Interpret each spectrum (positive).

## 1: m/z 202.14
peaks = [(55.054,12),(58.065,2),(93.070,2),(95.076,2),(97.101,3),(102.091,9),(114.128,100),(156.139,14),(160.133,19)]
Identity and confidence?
Unassigned. It comes off at 4.0 min.

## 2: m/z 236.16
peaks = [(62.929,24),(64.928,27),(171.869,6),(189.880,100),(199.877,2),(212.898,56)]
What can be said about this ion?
Reads as inorganic or metal-containing ion. Confidence 0.80. It comes off at 2.5 min.

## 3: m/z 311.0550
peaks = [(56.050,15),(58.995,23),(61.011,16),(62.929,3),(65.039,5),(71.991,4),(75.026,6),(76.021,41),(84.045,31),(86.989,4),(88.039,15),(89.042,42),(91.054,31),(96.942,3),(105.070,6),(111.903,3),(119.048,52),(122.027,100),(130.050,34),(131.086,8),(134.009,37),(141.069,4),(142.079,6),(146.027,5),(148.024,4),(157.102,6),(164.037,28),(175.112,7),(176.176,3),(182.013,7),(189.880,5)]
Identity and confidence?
By mass alone: 130.050 C5H8NO3+, 105.070 C8H9+, 91.054 C7H7+, 88.039 C3H6NO2+, 84.045 C4H6NO+, 56.050 C3H6N+. Commonly read as 91.054 (benzyl or tropylium), 84.045 (glutamate or glutamine fragment), though other structures fit. It comes off at 4.2 min.

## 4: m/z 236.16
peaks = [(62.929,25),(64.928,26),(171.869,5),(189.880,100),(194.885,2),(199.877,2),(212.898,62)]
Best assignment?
Reads as inorganic or metal-containing ion. Confidence 0.80. It comes off at 1.2 min.

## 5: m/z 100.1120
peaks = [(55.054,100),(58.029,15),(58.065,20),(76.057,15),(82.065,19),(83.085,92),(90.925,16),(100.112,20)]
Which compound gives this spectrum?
By mass alone: 58.065 C3H8N+, 55.054 C4H7+. It comes off at 1.5 min.

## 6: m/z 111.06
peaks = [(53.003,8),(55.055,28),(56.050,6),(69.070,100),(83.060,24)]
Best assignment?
Unassigned. It comes off at 0.2 min.

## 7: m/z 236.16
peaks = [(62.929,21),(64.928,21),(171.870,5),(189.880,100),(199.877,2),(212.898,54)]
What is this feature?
Reads as inorganic or metal-containing ion. Confidence 0.80. It comes off at 0.1 min.

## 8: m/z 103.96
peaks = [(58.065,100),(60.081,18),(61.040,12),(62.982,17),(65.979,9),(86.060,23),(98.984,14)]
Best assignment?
Unassigned. It comes off at 1.9 min.

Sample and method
Species: Homo sapiens
Instrument: Q Exactive
Study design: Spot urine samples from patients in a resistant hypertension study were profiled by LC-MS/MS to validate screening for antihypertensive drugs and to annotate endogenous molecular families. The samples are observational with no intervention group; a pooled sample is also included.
Method: pHILIC, Q Exactive, positive mode MS/MS
Clinical group: resistant hypertension patients
Extract: chloroform/methanol/water (1:3:1)
Material: urine
Smoking: NonSmoker
Dataset: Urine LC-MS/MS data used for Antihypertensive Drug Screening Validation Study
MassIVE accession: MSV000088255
